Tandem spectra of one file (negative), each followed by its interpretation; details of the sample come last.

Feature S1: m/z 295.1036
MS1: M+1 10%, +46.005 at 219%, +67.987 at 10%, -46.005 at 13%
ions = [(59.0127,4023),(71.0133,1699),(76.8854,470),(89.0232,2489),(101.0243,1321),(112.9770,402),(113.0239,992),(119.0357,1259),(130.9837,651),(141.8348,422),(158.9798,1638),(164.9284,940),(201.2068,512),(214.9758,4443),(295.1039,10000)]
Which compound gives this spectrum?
No annotation. RT = 272 s CE 40.

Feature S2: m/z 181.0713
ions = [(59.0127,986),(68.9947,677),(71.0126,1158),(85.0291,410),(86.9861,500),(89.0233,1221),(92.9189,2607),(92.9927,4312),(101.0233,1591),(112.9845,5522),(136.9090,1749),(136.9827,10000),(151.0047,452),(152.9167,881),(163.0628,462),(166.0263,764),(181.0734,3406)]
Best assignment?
Unassigned. The spectrum may be mixed. RT = 271 s CE 40.

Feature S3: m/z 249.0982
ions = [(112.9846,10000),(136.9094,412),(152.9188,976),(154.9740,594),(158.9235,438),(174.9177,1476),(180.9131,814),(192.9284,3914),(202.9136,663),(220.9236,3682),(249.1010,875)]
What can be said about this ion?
Likely inorganic or metal-containing ion. The spectrum may be mixed. RT = 270 s CE 40.

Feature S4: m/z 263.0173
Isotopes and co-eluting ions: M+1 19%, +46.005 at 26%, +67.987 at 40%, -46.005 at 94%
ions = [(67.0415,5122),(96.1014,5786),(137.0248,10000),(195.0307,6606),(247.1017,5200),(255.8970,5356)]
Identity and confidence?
Composition C10H8NaO7-; not identified further. Another ion of the same compound would help confirm this. RT = 269 s CE 40.

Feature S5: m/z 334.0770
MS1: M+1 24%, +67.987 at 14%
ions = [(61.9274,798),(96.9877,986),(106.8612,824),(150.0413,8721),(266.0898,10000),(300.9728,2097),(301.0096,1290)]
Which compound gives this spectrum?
Composition C11H13N5NaO6-; not identified further. Another ion of the same compound would help confirm this. RT = 270 s CE 40.

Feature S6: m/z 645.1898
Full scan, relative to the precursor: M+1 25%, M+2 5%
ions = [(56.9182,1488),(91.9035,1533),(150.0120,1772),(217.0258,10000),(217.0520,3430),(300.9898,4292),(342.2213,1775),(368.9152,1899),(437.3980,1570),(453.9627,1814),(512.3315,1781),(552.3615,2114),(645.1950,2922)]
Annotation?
Best ion formula, uncertain: C24H37O20-. A better scan would help confirm this. Some main peaks are unassigned, so the spectrum may be mixed. RT = 271 s CE 40.

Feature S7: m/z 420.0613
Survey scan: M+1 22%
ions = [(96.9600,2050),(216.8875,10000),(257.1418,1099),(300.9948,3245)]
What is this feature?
Likely inorganic or metal-containing ion. RT = 269 s CE 40.

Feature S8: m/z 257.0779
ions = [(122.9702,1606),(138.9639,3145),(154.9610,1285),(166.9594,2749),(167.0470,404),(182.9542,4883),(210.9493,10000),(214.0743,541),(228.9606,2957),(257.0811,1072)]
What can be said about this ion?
Likely inorganic or metal-containing ion. The spectrum may be mixed. RT = 271 s CE 40.

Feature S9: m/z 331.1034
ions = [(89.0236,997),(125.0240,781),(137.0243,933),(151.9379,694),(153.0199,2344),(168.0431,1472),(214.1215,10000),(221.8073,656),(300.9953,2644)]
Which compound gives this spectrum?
Best ion formula, uncertain: C14H19O9-. The spectrum may be mixed. RT = 272 s CE 40.

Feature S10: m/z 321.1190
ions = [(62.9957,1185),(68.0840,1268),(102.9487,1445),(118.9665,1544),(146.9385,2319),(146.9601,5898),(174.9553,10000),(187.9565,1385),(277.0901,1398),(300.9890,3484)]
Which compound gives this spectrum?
Best ion formula, uncertain: C13H21O9-. Another ion of the same compound would help confirm this. Some main peaks are unassigned, so the spectrum may be mixed. The spectrum may be mixed. RT = 271 s CE 40.

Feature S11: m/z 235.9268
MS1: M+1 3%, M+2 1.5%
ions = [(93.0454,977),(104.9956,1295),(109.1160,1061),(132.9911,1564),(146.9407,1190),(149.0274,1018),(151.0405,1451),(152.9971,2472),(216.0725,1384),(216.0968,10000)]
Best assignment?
Likely inorganic or metal-containing ion. A better scan would help confirm this. RT = 271 s CE 40.

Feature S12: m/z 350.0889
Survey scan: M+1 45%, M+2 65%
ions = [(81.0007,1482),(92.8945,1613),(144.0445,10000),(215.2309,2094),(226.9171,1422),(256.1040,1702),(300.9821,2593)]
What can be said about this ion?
Not annotated. RT = 271 s CE 40.

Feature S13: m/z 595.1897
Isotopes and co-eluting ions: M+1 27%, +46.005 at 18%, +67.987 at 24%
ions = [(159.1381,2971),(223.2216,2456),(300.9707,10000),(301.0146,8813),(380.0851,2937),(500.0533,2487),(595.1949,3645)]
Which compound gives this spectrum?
Composition C24H35O17-; not identified further. A better scan would help confirm this. RT = 271 s CE 40.

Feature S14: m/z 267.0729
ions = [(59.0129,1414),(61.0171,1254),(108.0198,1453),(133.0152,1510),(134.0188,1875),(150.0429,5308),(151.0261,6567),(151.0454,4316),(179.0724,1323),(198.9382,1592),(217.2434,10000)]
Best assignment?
Best ion formula, uncertain: C10H11N4O5-. The spectrum may be mixed. RT = 270 s CE 40.
Peaks: 150.0429 = C7H6N2O2-•; 108.0198 = C4H2N3O-; 59.0129 = C2H3O2-

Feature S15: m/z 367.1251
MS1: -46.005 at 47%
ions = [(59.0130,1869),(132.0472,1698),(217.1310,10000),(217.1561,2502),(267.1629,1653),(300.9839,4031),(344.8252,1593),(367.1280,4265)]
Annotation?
Best ion formula, uncertain: C14H23O11-. A better scan would help confirm this. RT = 269 s CE 40.

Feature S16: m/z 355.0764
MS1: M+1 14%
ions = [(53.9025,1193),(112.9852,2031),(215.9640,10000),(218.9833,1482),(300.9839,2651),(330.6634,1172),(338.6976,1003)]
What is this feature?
Likely inorganic or metal-containing ion. RT = 273 s CE 40.

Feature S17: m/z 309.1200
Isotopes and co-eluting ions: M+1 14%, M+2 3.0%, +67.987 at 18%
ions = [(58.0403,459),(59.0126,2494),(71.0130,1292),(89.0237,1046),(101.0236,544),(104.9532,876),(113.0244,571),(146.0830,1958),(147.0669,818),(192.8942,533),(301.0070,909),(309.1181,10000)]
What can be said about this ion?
Best ion formula, uncertain: C12H21O9-. A better scan would help confirm this. RT = 269 s CE 40.
Structure candidates for C12H22O9 [M-H]-, most likely first: CC1OC(C)(OC2OC(CO)C(O)C(O)C2O)C(O)C1O, p=0.10; OCC1OC(OC2CC(O)C(O)OC2CO)C(O)CC1O, p=0.06; OCC1OC(OCC2CC(O)C(O)CO2)C(O)C(O)C1O, p=0.05; CC1OCC(OC2OC(CO)C(O)C(O)C2O)C(O)C1O, p=0.05; CC1OC(CO)C(O)C1OC1OC(CO)C(O)C(O)C1O, p=0.05; not listed, p=0.69
Peaks: 309.1181 = C12H21O9- (precursor); 113.0244 = C5H5O3-; 101.0236 = C4H5O3-; 89.0237 = C3H5O3-; 71.0130 = C3H3O2-; 59.0126 = C2H3O2-

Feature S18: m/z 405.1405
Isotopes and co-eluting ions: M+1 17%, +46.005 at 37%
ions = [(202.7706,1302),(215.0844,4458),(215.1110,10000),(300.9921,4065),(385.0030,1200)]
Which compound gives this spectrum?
Composition C17H25O11-; not identified further. A better scan would help confirm this. Some main peaks are unassigned, so the spectrum may be mixed. RT = 271 s CE 40.

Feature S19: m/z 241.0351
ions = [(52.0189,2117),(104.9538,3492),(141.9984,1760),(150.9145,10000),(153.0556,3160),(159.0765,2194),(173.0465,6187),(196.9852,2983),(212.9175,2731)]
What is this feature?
Likely inorganic or metal-containing ion. The spectrum may be mixed. RT = 269 s CE 40.

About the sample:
Sample origin: Triticum aestivum
MS platform: Thermo Q Exactive HF-X Orbitrap
Extract: 80% methanol
Strain: Zhoumai 22
Method: negative polarity, C18
Material: grain
This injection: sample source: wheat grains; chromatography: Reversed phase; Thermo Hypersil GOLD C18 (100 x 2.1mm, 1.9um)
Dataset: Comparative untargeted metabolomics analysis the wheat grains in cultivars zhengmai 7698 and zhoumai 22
